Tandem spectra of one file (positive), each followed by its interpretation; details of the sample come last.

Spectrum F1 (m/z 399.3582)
81.0705 <9> (C6H9+)
84.0816 <52> (C5H10N+)
109.0986 <11>
112.0776 <8>
113.0737 <11>
115.0888 <10>
129.1021 <36> (C6H13N2O+)
130.0868 <100> (C6H12NO2+)
131.0920 <12>
145.0978 <8> (C6H13N2O2+)
147.1134 <41> (C6H15N2O2+)
159.0765 <20> (C6H11N2O3+)
187.1514 <8>
259.0607 <8>
280.1026 <7>
296.2952 <30> (C19H38NO+ (loss of C4H9NO2))
331.2101 <10>
379.3122 <24>
380.3125 <7>
381.3541 <9>
397.1961 <17>
399.3585 <45> (precursor)
Result: Ion C23H47N2O3+, likely [M+H]+ of C23H46N2O3; structure open. Class: Carboxylic acids and derivatives. tR 385 s.

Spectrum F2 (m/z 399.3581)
84.0801 <6> (C5H10N+)
95.0827 <3>
113.0699 <4> (C5H9N2O+)
129.1011 <4>
130.0863 <7> (C6H12NO2+)
147.1150 <3>
159.0768 <10> (C6H11N2O3+)
296.2952 <100> (C19H38NO+ (loss of C4H9NO2))
297.2972 <17>
298.3019 <3>
379.3124 <5>
397.2000 <3>
Result: Likely pendecamaine, CCCCCCCCCCCCCCCC(=O)NCCC[N+](C)(C)CC(=O)[O-] or a close isomer (C23H46N2O3, [M+H]+). Class: Carboxylic acids and derivatives. tR 387 s.
Structure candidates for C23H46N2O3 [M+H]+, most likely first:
- pendecamaine, CCCCCCCCCCCCCCCC(=O)NCCC[N+](C)(C)CC(=O)[O-], p=0.77
- none of these, p=0.23

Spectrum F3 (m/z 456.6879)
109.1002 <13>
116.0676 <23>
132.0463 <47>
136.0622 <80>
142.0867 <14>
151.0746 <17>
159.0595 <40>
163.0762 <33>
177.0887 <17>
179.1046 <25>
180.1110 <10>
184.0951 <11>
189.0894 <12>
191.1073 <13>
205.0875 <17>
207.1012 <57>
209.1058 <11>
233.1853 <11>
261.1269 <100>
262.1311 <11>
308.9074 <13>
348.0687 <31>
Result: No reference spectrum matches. No confident formula. By mass alone: 142.0867 C7H12NO2+, 109.1002 C8H13+. tR 393 s.

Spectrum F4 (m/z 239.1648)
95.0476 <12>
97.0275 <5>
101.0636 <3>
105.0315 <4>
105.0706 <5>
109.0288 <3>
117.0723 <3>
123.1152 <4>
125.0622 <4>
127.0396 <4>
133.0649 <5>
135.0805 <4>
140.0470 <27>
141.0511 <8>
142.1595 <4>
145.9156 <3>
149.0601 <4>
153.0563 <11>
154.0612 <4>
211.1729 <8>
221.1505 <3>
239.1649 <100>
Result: Ion formula probably C14H23O3+. tR 397 s.

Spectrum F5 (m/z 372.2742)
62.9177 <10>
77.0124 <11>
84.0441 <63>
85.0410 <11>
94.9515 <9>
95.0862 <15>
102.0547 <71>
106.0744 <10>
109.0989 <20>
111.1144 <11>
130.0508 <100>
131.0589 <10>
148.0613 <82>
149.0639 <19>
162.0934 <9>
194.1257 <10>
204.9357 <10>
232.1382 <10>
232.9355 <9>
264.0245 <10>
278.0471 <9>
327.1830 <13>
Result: Ion C20H38NO5+, likely [M+H]+ of C20H37NO5; structure open. tR 406 s.

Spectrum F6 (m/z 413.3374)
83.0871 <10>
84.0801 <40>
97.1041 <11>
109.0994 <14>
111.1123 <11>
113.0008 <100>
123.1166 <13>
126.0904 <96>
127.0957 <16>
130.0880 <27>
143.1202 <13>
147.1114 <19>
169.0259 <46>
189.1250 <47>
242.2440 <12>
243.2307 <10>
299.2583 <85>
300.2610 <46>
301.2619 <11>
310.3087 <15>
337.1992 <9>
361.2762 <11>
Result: The ion is C23H45N2O4+. A better scan would help confirm this. tR 407 s.

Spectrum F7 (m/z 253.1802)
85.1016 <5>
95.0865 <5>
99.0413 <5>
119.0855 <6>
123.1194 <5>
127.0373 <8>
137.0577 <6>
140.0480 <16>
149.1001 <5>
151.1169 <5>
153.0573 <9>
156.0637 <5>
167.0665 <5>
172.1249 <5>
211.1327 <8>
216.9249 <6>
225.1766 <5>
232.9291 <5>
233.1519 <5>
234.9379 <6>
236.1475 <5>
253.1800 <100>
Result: Ion formula probably C15H25O3+. tR 429 s.

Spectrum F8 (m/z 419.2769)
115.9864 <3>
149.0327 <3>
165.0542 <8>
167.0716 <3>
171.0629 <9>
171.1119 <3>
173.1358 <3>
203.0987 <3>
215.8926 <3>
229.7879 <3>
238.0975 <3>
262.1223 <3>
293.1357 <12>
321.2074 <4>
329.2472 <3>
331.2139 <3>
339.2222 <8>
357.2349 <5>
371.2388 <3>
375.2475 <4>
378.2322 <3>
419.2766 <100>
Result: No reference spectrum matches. No confident formula. tR 432 s.

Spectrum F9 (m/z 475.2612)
169.0406 <3>
190.1000 <7>
197.0733 <6> (C11H14ClO+)
225.0682 <100>
226.0709 <17>
227.0653 <33>
267.0766 <4> (C14H16ClO3+)
473.3428 <24>
Result: Ion formula probably C28H40ClO4+. tR 442 s.

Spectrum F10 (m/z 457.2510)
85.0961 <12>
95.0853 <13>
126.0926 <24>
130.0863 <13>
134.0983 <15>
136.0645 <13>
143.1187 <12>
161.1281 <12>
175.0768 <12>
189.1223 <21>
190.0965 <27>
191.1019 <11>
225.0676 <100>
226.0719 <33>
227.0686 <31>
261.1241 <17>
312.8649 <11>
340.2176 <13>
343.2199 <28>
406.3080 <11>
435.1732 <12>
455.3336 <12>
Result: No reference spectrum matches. No confident formula. By mass alone: 143.1187 C7H15N2O+, 130.0863 C6H12NO2+, 95.0853 C7H11+. tR 470 s.

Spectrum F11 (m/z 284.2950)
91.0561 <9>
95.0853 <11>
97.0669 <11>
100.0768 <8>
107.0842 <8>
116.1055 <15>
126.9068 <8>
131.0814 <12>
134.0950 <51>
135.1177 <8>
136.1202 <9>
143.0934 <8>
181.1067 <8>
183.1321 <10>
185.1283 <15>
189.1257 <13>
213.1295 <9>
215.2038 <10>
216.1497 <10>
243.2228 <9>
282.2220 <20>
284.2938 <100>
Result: Ion formula probably C18H38NO+. tR 499 s.

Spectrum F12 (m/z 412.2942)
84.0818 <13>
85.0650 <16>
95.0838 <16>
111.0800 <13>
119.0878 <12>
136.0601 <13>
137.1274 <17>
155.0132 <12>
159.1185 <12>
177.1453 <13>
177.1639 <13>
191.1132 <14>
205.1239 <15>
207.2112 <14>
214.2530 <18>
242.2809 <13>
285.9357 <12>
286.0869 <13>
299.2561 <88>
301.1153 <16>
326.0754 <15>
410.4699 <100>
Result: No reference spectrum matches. No confident formula. By mass alone: 85.0650 C5H9O+. tR 525 s.

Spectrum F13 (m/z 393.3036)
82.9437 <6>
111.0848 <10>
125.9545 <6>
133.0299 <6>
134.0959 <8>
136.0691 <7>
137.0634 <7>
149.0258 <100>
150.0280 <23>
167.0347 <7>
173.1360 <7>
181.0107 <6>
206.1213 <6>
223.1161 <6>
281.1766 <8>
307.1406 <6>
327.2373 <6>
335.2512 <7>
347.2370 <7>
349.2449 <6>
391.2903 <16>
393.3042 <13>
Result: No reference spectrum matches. No confident formula. By mass alone: 134.0959 C9H12N+. tR 555 s.

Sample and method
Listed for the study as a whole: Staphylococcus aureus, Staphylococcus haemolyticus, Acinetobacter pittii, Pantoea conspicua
Instrument: maXis
Study design: Bacterial isolates from the International Space Station were extracted with 50% methanol and profiled by C18 LC-MS/MS in positive mode. The study pairs metabolomic data with metagenomes of each isolate. Runs include isolate samples, solvent and resuspension buffer blanks.
Material: bacterial isolate extract
Extract: 50% methanol
Method: C18 reversed phase, positive mode, maXis Impact
Data set: Metabolome vs Metagenome Project
